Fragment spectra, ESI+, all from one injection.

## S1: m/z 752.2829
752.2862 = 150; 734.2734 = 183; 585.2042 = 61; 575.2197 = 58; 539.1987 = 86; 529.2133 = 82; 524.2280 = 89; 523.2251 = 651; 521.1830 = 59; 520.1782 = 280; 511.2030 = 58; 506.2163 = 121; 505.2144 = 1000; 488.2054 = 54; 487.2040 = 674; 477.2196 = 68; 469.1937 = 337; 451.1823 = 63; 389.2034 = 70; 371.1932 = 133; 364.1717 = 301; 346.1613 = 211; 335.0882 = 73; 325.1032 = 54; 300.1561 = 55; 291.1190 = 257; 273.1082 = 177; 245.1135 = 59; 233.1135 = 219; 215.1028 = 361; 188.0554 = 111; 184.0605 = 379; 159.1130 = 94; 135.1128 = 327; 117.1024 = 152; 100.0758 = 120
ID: Losses from the precursor: H2O to 734.2734. Ranked ion formulas (unconfirmed): C29H46N5O18+ (score 0.87, explains 100%). If right, neutral C29H45N5O18, [M+H]+. Under C29H46N5O18+: main product ions: 734.2734 C29H44N5O17+, 520.1782 C20H30N3O13+, 371.1932 C16H27N4O6+, 364.1717 C14H26N3O8+, 346.1613 C14H24N3O7+, 335.0882 C15H15N2O7+, 325.1032 C14H17N2O7+, 300.1561 C13H22N3O5+, 291.1190 C11H19N2O7+, 273.1082 C11H17N2O6+, 245.1135 C10H17N2O5+, 233.1135 C9H17N2O5+, 215.1028 C9H15N2O4+, 188.0554 C7H10NO5+, 184.0605 C8H10NO4+, 159.1130 C7H15N2O2+, 135.1128 C5H15N2O2+, 117.1024 C5H13N2O+, 100.0758 C5H10NO+. Retention 0.6 min.

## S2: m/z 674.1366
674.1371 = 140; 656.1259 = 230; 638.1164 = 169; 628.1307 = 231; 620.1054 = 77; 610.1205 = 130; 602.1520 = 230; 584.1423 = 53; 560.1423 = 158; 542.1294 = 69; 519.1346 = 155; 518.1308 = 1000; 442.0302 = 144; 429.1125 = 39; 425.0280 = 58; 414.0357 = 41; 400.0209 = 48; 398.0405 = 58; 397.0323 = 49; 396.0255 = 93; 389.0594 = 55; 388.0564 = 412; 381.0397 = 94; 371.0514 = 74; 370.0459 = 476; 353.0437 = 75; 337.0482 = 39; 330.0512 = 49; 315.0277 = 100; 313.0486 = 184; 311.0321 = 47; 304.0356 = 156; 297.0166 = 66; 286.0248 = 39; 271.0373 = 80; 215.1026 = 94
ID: Losses from the precursor: H2O to 656.1259, 2 H2O to 638.1164, CH2O2 to 628.1307, CH2O2 + H2O to 610.1205. Retention 0.6 min.

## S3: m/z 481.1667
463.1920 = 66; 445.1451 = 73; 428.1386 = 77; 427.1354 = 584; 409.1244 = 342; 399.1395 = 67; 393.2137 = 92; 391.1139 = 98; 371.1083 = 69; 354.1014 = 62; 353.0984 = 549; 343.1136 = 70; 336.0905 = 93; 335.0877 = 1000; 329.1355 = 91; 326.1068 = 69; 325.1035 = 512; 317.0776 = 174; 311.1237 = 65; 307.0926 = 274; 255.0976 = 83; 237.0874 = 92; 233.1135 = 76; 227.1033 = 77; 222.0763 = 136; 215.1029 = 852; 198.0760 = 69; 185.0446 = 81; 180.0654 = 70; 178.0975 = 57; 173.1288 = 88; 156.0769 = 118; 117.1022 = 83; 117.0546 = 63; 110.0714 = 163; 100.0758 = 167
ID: Tentative composition C21H30NaO11+. This ion alone may not settle the call. Retention 0.7 min.

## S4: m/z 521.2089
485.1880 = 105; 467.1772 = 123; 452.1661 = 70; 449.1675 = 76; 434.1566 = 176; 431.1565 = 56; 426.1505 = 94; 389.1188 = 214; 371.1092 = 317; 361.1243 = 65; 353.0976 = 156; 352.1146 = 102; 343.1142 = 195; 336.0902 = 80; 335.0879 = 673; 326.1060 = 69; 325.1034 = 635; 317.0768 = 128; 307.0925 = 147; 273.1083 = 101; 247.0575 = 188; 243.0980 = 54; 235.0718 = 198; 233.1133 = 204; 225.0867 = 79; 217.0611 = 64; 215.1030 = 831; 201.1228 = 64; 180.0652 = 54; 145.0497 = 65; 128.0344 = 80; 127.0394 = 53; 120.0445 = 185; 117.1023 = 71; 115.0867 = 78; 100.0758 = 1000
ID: Losses from the precursor: 2 H2O to 485.1880, 3 H2O to 467.1772. Small ions: 145.0497 C6H9O4+, 128.0344 C5H6NO3+, 127.0394 C6H7O3+, 117.1023 C5H13N2O+, 115.0867 C5H11N2O+, 100.0758 C5H10NO+. Retention 1.0 min.

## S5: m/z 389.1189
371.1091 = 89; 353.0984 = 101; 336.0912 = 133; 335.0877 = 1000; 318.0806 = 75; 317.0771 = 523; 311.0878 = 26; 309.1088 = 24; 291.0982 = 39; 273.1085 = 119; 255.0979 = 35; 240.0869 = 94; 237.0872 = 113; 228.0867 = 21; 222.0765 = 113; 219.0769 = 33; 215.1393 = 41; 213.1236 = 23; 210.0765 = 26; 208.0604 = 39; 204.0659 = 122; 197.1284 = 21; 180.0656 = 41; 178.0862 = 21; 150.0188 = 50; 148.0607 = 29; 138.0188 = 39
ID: Likely formula C15H20N2O10 ([M+H]+, ion C15H21N2O10+). Retention 1.0 min.
Fragment ions: 150.0188 C7H4NO3+; 180.0656 C9H10NO3+; 204.0659 C11H10NO3+ (C4H11NO7 lost); 222.0765 C11H12NO4+ (C4H9NO6 lost); 237.0872 C11H13N2O4+ (C4H8O6 lost); 240.0869 C11H14NO5+ (C4H7NO5 lost); 273.1085 C11H17N2O6+ (C4H4O4 lost); 317.0771 C15H13N2O6+ (H8O4 lost); 335.0877 C15H15N2O7+ (3 H2O lost); 353.0984 C15H17N2O8+ (2 H2O lost); 371.1091 C15H19N2O9+ (H2O lost)

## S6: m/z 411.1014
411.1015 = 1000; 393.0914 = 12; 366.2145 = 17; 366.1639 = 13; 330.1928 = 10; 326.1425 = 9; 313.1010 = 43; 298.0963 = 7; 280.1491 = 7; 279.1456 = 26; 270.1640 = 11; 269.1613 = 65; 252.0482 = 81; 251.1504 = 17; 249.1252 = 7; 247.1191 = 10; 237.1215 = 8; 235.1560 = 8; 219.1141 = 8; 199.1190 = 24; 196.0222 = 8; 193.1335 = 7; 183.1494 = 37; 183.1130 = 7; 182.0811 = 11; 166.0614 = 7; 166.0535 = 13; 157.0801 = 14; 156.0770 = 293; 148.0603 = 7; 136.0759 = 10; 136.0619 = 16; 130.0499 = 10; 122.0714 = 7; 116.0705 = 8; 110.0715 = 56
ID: Composition C15H20N2NaO10+; not identified further. This ion alone may not settle the call. Retention 1.1 min.

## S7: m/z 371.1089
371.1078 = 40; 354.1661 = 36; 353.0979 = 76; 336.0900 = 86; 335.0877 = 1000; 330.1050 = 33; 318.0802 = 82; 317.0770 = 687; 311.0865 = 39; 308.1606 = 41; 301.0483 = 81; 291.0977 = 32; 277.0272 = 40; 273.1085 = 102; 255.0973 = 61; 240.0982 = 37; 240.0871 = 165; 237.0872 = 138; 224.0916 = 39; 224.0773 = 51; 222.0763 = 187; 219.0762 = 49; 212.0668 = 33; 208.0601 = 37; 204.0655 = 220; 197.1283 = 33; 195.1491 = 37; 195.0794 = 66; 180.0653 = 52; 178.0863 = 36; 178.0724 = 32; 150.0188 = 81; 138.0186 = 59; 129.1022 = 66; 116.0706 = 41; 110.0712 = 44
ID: Tentative composition C15H19N2O9+. Retention 1.1 min.
Fragment ions: 116.0706 C5H10NO2+; 129.1022 C6H13N2O+; 138.0186 C6H4NO3+; 150.0188 C7H4NO3+; 180.0653 C9H10NO3+ (C6H9NO6 lost); 204.0655 C11H10NO3+ (C4H9NO6 lost); 219.0762 C11H11N2O3+ (C4H8O6 lost); 222.0763 C11H12NO4+ (C4H7NO5 lost); 224.0773 C7H14NO7+ (C8H5NO2 lost); 237.0872 C11H13N2O4+ (C4H6O5 lost); 240.0871 C11H14NO5+ (C4H5NO4 lost); 255.0973 C11H15N2O5+ (C4H4O4 lost); 273.1085 C11H17N2O6+ (C4H2O3 lost); 317.0770 C15H13N2O6+ (3 H2O lost); 335.0877 C15H15N2O7+ (2 H2O lost); 353.0979 C15H17N2O8+ (H2O lost); 371.1078 C15H19N2O9+ (precursor)

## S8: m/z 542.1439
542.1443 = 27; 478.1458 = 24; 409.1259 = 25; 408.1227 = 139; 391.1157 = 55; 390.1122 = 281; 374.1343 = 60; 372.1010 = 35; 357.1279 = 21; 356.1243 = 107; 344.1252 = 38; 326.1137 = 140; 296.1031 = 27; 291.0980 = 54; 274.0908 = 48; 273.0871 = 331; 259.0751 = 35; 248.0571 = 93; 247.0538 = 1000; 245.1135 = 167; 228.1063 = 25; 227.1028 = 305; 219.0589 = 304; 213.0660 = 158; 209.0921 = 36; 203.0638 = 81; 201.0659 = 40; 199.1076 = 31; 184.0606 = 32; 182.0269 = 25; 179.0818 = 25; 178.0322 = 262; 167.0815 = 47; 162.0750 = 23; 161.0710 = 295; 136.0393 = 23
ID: Ranked ion formulas (unconfirmed): C22H28N3O11S+ (score 0.11, explains 96%). Retention 1.4 min.

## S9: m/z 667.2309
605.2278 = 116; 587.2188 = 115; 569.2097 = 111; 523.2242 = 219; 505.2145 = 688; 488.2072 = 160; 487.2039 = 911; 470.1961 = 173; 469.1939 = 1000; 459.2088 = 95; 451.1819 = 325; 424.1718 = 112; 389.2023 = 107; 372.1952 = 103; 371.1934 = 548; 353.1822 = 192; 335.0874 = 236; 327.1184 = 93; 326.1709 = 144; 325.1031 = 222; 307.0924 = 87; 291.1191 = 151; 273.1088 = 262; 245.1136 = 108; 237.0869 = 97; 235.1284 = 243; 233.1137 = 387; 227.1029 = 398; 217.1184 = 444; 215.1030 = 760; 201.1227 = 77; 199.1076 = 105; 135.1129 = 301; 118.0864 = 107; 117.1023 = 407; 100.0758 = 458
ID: Small ions: 135.1129 C5H15N2O2+, 118.0864 C5H12NO2+, 117.1023 C5H13N2O+, 100.0758 C5H10NO+. Ranked ion formulas (unconfirmed): C25H39N4O17+ (score 0.41, explains 97%). Retention 1.4 min.

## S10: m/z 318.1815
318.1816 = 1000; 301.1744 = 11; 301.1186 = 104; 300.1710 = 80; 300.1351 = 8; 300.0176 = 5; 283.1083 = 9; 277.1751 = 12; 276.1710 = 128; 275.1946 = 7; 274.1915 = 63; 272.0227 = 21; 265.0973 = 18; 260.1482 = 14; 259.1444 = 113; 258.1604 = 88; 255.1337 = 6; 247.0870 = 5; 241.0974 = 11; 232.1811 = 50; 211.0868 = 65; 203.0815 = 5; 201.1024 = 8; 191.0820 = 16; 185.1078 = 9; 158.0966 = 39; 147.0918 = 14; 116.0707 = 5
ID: Tentative composition C17H24N3O3+. Retention 1.4 min.
Fragment ions: 147.0918 C9H11N2+ (C8H13NO3 lost); 158.0966 C11H12N+ (C6H12N2O3 lost); 185.1078 C12H13N2+ (C5H11NO3 lost); 191.0820 C10H11N2O2+ (C7H13NO lost); 201.1024 C12H13N2O+ (C5H11NO2 lost); 232.1811 C14H22N3+ (C3H2O3 lost); 241.0974 C14H13N2O2+ (C3H11NO lost); 258.1604 C15H20N3O+ (C2H4O2 lost); 259.1444 C15H19N2O2+ (C2H5NO lost); 274.1915 C16H24N3O+ (CO2 lost); 276.1710 C15H22N3O2+ (C2H2O lost); 300.1710 C17H22N3O2+ (H2O lost); 318.1816 C17H24N3O3+ (precursor)

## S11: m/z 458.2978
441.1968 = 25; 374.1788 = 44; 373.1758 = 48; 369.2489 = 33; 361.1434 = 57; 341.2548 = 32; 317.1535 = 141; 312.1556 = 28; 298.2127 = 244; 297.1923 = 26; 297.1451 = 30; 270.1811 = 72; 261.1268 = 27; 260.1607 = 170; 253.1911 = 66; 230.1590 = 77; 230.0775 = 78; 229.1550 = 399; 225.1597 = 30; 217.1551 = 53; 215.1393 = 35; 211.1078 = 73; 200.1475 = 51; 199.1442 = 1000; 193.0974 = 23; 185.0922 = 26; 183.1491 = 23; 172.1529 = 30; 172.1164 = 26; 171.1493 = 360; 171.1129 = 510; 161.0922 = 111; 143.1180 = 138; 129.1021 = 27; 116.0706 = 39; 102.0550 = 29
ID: Tentative composition C21H40N5O6+. Retention 1.8 min.
Fragment ions: 143.1180 C7H15N2O+; 161.0922 C6H13N2O3+; 171.1129 C8H15N2O2+; 171.1493 C9H19N2O+; 199.1442 C10H19N2O2+; 211.1078 C10H15N2O3+; 217.1551 C10H21N2O3+; 229.1550 C11H21N2O3+; 230.0775 C8H12N3O5+; 253.1911 C14H25N2O2+; 260.1607 C11H22N3O4+ (C10H18N2O2 lost); 270.1811 C13H24N3O3+ (C8H16N2O3 lost); 298.2127 C15H28N3O3+ (C6H12N2O3 lost)

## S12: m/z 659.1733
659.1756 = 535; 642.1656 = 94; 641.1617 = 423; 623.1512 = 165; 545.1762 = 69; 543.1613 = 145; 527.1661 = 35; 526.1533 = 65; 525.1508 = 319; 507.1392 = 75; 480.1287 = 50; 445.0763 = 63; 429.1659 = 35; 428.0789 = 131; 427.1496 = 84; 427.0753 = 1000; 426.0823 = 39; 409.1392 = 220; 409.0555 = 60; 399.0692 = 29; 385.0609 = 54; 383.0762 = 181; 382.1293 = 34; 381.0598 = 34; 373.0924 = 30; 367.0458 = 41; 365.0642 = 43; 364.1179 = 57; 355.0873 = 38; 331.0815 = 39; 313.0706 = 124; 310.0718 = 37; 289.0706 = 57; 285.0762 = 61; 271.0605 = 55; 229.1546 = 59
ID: Losses from the precursor: H2O to 641.1617, 2 H2O to 623.1512. Ranked ion formulas (unconfirmed): C27H32FN2O16+ (score 0.70, explains 96%); C30H31N2O15+ (score 0.26, explains 92%). If right, neutral C27H31FN2O16, [M+H]+. Under C27H32FN2O16+: fragment formulas: 641.1617 C27H30FN2O15+, 623.1512 C27H28FN2O14+, 507.1392 C26H23N2O9+, 427.1496 C22H23N2O7+, 409.1392 C22H21N2O6+, 409.0555 C18H14FO10+, 385.0609 C12H17O14+, 365.0642 C12H14FN2O10+, 313.0706 C17H13O6+, 289.0706 C15H13O6+, 229.1546 C11H21N2O3+. Retention 1.8 min.

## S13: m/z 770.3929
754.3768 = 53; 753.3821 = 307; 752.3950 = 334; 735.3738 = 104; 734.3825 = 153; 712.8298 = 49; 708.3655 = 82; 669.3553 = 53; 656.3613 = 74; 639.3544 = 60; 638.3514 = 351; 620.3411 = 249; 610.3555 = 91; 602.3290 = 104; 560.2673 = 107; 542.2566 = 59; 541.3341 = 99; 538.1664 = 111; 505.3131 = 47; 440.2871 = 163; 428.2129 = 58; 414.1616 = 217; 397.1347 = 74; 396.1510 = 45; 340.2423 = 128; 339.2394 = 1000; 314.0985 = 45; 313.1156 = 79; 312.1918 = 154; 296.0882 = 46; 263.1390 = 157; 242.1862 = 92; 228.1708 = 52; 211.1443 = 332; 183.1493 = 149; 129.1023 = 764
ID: Losses from the precursor: C5H8O4 to 638.3514. Small ions: 129.1023 C6H13N2O+. Retention 2.1 min.

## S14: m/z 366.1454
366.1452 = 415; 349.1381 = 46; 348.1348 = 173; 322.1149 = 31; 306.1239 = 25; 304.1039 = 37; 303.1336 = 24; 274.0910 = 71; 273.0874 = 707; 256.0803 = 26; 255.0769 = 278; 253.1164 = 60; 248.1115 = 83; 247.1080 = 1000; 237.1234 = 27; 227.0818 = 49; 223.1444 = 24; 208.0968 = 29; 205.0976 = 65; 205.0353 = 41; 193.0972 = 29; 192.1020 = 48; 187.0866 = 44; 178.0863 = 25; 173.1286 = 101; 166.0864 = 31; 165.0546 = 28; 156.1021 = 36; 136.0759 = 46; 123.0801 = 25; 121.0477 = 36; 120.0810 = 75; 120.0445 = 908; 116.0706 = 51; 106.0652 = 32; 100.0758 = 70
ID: Likely formula C20H19N3O4 ([M+H]+, ion C20H20N3O4+). Retention 2.6 min.
Fragment ions: 100.0758 C5H10NO+; 116.0706 C5H10NO2+; 120.0445 C7H6NO+; 120.0810 C8H10N+; 136.0759 C8H10NO+; 187.0866 C11H11N2O+ (C9H9NO3 lost); 192.1020 C11H14NO2+ (C9H6N2O2 lost); 205.0976 C11H13N2O2+ (C9H7NO2 lost); 227.0818 C13H11N2O2+ (C7H9NO2 lost); 247.1080 C13H15N2O3+ (C7H5NO lost); 255.0769 C14H11N2O3+ (C6H9NO lost); 273.0874 C14H13N2O4+ (C6H7N lost); 348.1348 C20H18N3O3+ (H2O lost); 366.1452 C20H20N3O4+ (precursor)

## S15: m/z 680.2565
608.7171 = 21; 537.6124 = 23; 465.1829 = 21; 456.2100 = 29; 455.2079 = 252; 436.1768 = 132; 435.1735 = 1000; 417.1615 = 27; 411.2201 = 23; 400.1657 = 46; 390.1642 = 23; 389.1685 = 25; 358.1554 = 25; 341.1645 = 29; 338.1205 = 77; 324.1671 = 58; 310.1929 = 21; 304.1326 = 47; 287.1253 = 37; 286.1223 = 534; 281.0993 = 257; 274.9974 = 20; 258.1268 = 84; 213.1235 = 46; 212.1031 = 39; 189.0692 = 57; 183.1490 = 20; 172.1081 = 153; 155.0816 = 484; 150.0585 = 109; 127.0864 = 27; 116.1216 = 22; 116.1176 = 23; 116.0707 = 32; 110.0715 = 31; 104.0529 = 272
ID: Tentative composition C26H46N7O8S3+. Retention 2.8 min.
Fragment ions: 104.0529 C4H10NS+; 150.0585 C5H12NO2S+; 155.0816 C7H11N2O2+; 172.1081 C7H14N3O2+; 213.1235 C10H17N2O3+; 258.1268 C11H20N3O2S+

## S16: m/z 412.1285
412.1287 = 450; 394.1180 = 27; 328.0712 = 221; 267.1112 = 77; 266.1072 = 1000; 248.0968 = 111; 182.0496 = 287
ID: Unassigned. Retention 3.2 min.

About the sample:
Sample origin: Chryseobacterium sp. YR485
Acquired on: Q Exactive
Preparation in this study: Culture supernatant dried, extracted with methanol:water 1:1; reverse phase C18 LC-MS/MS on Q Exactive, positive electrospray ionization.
Material: culture supernatant
Strain: Chryseobacterium sp. YR485
Medium: R2A
Extract: methanol-water (1:1)
Method: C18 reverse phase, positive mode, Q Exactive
Title: Populus trees 153 microbial isolates
